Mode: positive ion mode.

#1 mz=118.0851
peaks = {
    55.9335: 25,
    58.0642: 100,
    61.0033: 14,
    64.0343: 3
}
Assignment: Ion formula probably C5H12NO2+. Confidence 0.82. Eluted at 0.1 min.
Annotated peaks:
58.0642 C3H8N+ loss of C2H4O2

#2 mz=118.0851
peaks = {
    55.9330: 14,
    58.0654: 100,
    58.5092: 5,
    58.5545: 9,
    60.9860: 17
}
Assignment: The ion is C5H12NO2+. Likely class: Carboxylic acids and derivatives. Confidence 0.97. Eluted at 0.3 min.
Annotated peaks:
58.0654 C3H8N+ loss of C2H4O2

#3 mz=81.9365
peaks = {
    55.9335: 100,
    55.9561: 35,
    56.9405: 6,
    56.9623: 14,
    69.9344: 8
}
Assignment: Likely inorganic or metal-containing ion. Confidence 0.80. Eluted at 0.3 min.

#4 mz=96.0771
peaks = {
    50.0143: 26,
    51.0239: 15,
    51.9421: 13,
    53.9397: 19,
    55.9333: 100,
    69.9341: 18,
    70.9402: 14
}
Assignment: Likely inorganic or metal-containing ion. Confidence 0.80. Eluted at 0.4 min.

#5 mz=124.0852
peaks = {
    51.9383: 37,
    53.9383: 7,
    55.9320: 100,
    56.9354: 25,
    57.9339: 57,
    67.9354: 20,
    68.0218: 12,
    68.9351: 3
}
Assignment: Likely inorganic or metal-containing ion. Confidence 0.80. Eluted at 0.4 min.

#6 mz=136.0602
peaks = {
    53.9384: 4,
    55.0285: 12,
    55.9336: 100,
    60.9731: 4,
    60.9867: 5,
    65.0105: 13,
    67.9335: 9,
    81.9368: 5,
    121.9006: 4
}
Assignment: Ion formula probably C5H6N5+. Much of the strong signal is not assigned to this ion. Eluted at 0.5 min.

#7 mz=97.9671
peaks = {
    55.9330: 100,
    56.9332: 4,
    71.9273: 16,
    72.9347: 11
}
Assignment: Likely inorganic or metal-containing ion. Confidence 0.80. Eluted at 0.6 min.

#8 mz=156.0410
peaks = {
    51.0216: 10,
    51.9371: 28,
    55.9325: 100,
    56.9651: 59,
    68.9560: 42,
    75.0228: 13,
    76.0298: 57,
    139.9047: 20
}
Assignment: Ion formula probably C5H11KNO2+. This ion alone may not settle the call. Much of the strong signal is not assigned to this ion. Eluted at 0.9 min.

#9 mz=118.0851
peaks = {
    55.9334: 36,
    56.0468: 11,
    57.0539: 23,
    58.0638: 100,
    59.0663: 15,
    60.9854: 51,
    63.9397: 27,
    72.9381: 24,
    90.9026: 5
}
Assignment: The ion is C5H12NO2+. Much of the strong signal is not assigned to this ion. Eluted at 0.9 min.

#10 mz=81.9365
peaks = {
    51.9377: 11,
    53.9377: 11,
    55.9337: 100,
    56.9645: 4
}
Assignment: Likely inorganic or metal-containing ion. Confidence 0.80. Eluted at 0.9 min.

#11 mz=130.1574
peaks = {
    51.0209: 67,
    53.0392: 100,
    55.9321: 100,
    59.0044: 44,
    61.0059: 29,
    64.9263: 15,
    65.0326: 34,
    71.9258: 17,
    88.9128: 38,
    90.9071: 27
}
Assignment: Ion formula probably C8H20N+. This scan alone may not settle the call. Much of the strong signal is not assigned to this ion. Eluted at 1.1 min.

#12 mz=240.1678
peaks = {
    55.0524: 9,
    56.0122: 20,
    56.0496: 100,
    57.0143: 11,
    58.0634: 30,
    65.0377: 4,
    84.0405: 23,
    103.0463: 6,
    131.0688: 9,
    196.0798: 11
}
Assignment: Ion formula probably C12H22N3O2+. This scan alone may not settle the call. Confidence 0.65. Eluted at 1.1 min.
Annotated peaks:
65.0377 C5H5+
58.0634 C3H8N+
56.0496 C3H6N+
56.0122 C2H2NO+
55.0524 C4H7+

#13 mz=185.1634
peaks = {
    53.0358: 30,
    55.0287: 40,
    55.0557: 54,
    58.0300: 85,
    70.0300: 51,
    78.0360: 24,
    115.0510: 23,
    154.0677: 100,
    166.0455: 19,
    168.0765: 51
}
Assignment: Ion formula probably C10H21N2O+. This scan alone may not settle the call. Much of the strong signal is not assigned to this ion. Eluted at 1.2 min.

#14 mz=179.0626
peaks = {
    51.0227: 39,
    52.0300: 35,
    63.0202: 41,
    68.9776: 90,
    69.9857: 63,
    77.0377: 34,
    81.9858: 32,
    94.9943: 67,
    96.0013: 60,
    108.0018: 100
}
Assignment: Tentatively N,N-dimethyl-1,3-benzothiazol-2-amine, CN(C)c1nc2ccccc2s1 (C9H10N2S, [M+H]+). Confidence 0.60. Eluted at 1.3 min.
Annotated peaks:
94.9943 C5H3S+ loss of C4H8N2
77.0377 C6H5+
68.9776 C3HS+
51.0227 C4H3+
Structure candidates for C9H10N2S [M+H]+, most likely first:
N,N-dimethyl-1,3-benzothiazol-2-amine, CN(C)c1nc2ccccc2s1 0.60
something else 0.40

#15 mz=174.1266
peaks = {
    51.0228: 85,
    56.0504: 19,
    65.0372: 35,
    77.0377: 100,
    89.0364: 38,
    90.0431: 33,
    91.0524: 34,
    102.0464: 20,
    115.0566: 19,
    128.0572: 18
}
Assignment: Tentatively 2,2,4-Trimethyl-1,2-dihydroquinoline, CC1=CC(C)(C)Nc2ccccc21 (C12H15N, [M+H]+). Confidence 0.55. Eluted at 1.4 min.
Annotated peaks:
91.0524 C7H7+ loss of C5H9N
77.0377 C6H5+ loss of C6H11N
65.0372 C5H5+
56.0504 C3H6N+
51.0228 C4H3+
Structure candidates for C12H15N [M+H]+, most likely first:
2,2,4-Trimethyl-1,2-dihydroquinoline, CC1=CC(C)(C)Nc2ccccc21 0.55
something else 0.45

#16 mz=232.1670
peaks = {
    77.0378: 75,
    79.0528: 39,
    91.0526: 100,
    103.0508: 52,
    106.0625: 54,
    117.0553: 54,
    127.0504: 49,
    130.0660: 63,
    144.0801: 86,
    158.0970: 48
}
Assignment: Formula candidates: C15H22NO+ (score 0.40, explains 56%). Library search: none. Eluted at 1.4 min.

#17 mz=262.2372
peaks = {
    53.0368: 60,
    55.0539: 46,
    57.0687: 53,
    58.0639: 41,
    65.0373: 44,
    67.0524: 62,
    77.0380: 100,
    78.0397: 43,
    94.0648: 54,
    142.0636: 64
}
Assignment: Ion C14H32NO3+, likely [M+H]+ of C14H31NO3; structure open. This scan alone may not settle the call. Confidence 0.83. Eluted at 1.5 min.
Annotated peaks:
94.0648 C6H8N+
77.0380 C6H5+
67.0524 C5H7+
65.0373 C5H5+
58.0639 C3H8N+
57.0687 C4H9+
55.0539 C4H7+
53.0368 C4H5+

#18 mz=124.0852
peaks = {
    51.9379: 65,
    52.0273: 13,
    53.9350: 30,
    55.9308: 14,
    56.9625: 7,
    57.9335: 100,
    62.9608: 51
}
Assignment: Likely inorganic or metal-containing ion. This scan alone may not settle the call. Confidence 0.74. Eluted at 1.5 min.

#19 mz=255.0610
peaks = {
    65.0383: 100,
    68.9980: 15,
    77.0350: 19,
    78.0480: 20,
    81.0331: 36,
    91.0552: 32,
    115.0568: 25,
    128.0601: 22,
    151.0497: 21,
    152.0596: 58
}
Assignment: No formula scored well. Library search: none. Eluted at 1.5 min.

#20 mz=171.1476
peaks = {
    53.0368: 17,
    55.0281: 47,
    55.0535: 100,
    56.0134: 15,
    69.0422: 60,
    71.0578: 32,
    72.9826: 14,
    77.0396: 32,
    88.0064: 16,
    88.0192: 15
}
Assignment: Ion C9H19N2O+, likely [M+H]+ of C9H18N2O; structure open. This scan alone may not settle the call. Confidence 0.78. Eluted at 1.6 min.
Annotated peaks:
77.0396 C6H5+ loss of C3H14N2O
56.0134 C2H2NO+
55.0535 C4H7+
55.0281 C2H3N2+
53.0368 C4H5+

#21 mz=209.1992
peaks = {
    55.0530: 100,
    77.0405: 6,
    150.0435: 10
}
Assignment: The ion is C13H25N2+. This scan alone may not settle the call. Confidence 0.96. Eluted at 1.6 min.
Annotated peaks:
55.0530 C4H7+
Structure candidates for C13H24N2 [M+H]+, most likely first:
N,N'-dicyclohexylmethanimidamide, C(=NC1CCCCC1)NC1CCCCC1 0.13
something else 0.87

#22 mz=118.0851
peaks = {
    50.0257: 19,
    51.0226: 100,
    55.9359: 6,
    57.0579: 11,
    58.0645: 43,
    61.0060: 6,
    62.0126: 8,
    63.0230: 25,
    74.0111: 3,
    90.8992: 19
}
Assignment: The ion is C5H12NO2+. This scan alone may not settle the call. Confidence 0.97. Eluted at 1.7 min.
Annotated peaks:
58.0645 C3H8N+ loss of C2H4O2
51.0226 C4H3+ loss of CH9NO2

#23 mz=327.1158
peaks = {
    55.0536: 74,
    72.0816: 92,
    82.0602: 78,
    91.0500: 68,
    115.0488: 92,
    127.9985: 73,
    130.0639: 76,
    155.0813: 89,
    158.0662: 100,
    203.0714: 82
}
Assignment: Small ions: 115.0488 C4H7N2O2+, 72.0816 C4H10N+, 55.0536 C4H7+. No formula scored well. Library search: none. Eluted at 1.7 min.

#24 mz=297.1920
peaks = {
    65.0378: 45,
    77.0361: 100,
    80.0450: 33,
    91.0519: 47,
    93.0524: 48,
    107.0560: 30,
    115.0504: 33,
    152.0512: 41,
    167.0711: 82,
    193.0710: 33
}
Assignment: The ion is C19H25N2O+. This scan alone may not settle the call. Much of the strong signal is not assigned to this ion. Eluted at 1.7 min.

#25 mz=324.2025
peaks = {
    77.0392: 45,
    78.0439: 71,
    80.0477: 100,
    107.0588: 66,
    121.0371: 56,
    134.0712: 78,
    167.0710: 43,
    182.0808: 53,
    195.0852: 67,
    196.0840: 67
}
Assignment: Ion formula probably C20H26N3O+. This scan alone may not settle the call. Much of the strong signal is not assigned to this ion. Eluted at 1.8 min.

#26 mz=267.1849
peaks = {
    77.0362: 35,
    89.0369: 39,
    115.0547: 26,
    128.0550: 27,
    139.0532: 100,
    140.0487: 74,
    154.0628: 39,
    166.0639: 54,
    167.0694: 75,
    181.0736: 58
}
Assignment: Probably not a sample metabolite as such: calcium adduct ion, CaC14H29NO+. Confidence 0.55. Eluted at 1.8 min.

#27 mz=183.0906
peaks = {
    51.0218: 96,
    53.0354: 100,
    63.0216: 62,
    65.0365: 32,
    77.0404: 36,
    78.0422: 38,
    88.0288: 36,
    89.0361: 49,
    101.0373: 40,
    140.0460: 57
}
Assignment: The ion is C12H11N2+. This scan alone may not settle the call. Much of the strong signal is not assigned to this ion. Eluted at 1.8 min.

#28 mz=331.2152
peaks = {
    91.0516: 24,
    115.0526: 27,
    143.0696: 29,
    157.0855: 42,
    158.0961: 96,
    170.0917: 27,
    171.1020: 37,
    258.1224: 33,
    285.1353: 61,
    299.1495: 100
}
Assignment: Ion formula probably C23H27N2+. This scan alone may not settle the call. Much of the strong signal is not assigned to this ion. Eluted at 1.8 min.

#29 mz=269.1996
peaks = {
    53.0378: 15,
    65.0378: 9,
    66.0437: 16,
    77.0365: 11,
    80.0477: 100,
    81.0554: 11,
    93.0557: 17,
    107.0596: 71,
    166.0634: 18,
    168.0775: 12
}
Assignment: [M+H]+ of C18H24N2, probably 6PPD, CC(C)CC(C)Nc1ccc(Nc2ccccc2)cc1. Likely class: Organonitrogen compounds. Confidence 0.88. Eluted at 1.9 min.
Annotated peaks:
107.0596 C6H7N2+
80.0477 C5H6N+
65.0378 C5H5+
53.0378 C4H5+
Structure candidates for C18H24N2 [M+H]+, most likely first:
6PPD, CC(C)CC(C)Nc1ccc(Nc2ccccc2)cc1 0.88
4-N-hexan-2-yl-1-N-phenylbenzene-1,4-diamine, CCCCC(C)Nc1ccc(Nc2ccccc2)cc1 0.04
something else 0.08

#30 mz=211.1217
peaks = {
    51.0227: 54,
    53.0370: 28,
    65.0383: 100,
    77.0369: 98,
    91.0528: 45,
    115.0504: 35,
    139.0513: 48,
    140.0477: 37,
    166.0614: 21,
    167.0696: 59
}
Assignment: Ion C14H15N2+, likely [M+H]+ of C14H14N2; structure open. Confidence 0.87. Eluted at 1.9 min.
Annotated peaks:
140.0477 C10H6N+ loss of C4H9N
91.0528 C7H7+
77.0369 C6H5+
65.0383 C5H5+
53.0370 C4H5+
51.0227 C4H3+
Structure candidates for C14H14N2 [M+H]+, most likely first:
N,N-diphenylaziridin-1-amine, c1ccc(N(c2ccccc2)N2CC2)cc1 0.07
2-ethenyl-1,1-diphenylhydrazine, C=CNN(c1ccccc1)c1ccccc1 0.05
something else 0.88

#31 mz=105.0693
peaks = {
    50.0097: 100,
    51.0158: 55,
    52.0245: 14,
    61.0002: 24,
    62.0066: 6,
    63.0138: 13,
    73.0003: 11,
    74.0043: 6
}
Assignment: The ion is C8H9+. Much of the strong signal is not assigned to this ion. Eluted at 2.0 min.

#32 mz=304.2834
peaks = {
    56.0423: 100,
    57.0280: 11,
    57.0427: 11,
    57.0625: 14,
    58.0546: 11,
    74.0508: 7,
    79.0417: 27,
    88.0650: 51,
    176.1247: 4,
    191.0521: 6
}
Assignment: Ion formula probably C17H38NO3+. This ion alone may not settle the call. Much of the strong signal is not assigned to this ion. Eluted at 2.2 min.

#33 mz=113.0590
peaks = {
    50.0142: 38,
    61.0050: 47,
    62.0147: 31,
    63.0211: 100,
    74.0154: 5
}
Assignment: Ion C6H9O2+, likely [M+H]+ of C6H8O2; structure open. Confidence 0.78. Eluted at 2.2 min.
Annotated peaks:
63.0211 C5H3+ loss of CH6O2
Structure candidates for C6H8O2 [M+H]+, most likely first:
2-(Methoxymethyl)furan, COCc1ccco1 0.34
6-methyl-2,7-dioxabicyclo[3.2.0]hept-3-ene, CC1OC2OC=CC12 0.04
something else 0.62

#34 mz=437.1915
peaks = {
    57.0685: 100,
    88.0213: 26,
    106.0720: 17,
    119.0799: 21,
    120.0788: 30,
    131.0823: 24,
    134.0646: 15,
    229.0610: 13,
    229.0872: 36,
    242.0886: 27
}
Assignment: Ion formula probably C24H30NaO6+. This scan alone may not settle the call. Confidence 0.81. Eluted at 2.3 min.
Annotated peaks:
229.0872 C14H13O3+
229.0610 C15H10NaO+
57.0685 C4H9+
Structure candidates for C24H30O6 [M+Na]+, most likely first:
Eplerenone, COC(=O)C1CC2=CC(=O)CCC2(C)C23OC2CC2(C)C(CCC24CCC(=O)O4)C13 0.24
something else 0.76

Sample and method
Sample origin: Antarctic bacteria
Acquired on: Agilent QTOF
This injection: medium: ES; treatment: lipopolysaccharide (LPS)
Data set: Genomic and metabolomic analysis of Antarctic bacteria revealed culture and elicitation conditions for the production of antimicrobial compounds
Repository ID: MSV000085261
